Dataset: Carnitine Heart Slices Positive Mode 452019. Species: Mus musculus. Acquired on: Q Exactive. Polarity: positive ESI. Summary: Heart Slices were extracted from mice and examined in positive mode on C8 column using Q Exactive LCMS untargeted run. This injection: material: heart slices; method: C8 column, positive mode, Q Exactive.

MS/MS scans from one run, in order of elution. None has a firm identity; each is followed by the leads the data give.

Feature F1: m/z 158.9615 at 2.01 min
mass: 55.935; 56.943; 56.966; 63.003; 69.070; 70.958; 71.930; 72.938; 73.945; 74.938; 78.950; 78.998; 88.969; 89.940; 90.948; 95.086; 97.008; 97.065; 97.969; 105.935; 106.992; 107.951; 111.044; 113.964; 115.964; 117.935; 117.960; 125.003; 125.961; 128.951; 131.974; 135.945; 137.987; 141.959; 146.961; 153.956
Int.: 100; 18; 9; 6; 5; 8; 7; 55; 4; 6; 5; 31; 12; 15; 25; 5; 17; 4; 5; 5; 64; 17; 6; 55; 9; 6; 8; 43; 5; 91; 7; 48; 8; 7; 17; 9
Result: Reads as inorganic or metal-containing ion.

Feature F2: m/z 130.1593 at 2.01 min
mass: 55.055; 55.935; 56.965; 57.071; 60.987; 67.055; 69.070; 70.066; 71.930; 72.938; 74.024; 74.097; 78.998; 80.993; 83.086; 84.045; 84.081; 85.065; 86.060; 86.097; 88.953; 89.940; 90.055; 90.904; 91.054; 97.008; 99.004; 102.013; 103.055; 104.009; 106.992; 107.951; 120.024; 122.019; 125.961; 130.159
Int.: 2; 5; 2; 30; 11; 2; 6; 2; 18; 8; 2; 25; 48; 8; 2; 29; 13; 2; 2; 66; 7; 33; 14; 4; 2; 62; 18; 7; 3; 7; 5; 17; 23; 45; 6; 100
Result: Peaks explained: 86.097 C5H12N+, 74.097 C4H12N+, 69.070 C5H9+, 57.071 C4H9+. Tentative composition C8H20N+. Some main peaks are unassigned, so the spectrum may be mixed.

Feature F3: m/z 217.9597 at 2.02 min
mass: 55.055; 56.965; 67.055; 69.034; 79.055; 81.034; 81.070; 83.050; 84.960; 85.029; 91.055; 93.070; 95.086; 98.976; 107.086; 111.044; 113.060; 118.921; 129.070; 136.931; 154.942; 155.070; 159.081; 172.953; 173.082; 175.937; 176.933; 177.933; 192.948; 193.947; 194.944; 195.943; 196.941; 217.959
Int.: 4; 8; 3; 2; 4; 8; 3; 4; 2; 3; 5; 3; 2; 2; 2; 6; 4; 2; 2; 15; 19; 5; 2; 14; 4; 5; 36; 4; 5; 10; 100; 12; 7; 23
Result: Reads as inorganic or metal-containing ion.

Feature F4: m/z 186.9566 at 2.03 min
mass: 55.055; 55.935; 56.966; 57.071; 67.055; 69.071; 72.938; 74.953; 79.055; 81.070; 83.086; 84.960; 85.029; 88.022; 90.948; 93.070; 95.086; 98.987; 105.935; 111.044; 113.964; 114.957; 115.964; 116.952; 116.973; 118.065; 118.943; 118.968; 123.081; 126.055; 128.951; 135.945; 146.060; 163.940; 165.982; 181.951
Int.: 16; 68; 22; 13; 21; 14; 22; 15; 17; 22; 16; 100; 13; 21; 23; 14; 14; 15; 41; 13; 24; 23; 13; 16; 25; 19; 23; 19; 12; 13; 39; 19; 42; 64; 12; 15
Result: Reads as inorganic or metal-containing ion.

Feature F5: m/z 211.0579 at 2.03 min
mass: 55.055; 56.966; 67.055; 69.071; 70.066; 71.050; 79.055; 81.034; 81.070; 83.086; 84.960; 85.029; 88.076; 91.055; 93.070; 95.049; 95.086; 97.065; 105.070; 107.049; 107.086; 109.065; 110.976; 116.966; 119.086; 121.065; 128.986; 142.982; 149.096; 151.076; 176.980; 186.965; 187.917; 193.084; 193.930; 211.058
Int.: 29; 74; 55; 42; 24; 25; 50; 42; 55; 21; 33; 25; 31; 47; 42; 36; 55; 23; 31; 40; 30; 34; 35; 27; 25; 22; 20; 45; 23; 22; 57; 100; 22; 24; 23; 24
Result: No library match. No formula scored well. By mass alone: 81.070 C6H9+, 81.034 C5H5O+, 79.055 C6H7+, 69.071 C5H9+, 67.055 C5H7+.

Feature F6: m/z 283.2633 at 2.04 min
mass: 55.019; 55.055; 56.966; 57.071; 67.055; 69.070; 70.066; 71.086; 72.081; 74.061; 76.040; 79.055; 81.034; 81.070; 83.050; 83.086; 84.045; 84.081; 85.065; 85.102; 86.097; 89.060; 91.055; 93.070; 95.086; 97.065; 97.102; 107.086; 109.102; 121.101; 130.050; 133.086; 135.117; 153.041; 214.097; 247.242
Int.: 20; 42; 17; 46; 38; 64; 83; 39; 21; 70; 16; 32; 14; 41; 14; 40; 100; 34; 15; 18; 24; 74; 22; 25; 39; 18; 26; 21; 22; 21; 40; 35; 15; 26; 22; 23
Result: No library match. No formula scored well. By mass alone: 89.060 C4H9O2+, 74.061 C3H8NO+, 70.066 C4H8N+, 69.070 C5H9+, 57.071 C4H9+. Possible markers: 89.060 (polyethylene glycol unit), 70.066 (proline immonium).

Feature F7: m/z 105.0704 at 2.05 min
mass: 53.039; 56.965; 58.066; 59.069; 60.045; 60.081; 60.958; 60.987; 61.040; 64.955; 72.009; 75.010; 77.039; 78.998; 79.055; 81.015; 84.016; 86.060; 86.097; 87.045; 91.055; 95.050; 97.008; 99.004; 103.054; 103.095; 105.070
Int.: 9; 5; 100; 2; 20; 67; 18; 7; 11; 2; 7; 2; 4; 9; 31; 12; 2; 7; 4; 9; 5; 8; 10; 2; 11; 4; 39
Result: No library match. No formula scored well. By mass alone: 103.054 C8H7+, 79.055 C6H7+, 53.039 C4H5+.

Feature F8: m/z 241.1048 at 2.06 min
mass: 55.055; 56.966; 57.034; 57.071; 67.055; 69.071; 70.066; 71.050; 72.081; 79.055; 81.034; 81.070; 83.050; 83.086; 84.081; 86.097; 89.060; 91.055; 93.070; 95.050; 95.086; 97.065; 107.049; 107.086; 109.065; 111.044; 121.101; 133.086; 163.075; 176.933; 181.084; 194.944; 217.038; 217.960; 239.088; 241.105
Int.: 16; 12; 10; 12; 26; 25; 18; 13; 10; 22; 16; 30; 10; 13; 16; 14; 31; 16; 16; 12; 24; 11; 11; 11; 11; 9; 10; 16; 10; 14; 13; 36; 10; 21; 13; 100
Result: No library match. No formula scored well. Mass differences fit C2H4O2 to 181.084. By mass alone: 95.086 C7H11+, 89.060 C4H9O2+, 81.070 C6H9+, 69.071 C5H9+, 67.055 C5H7+. Possible markers: 89.060 (polyethylene glycol unit).
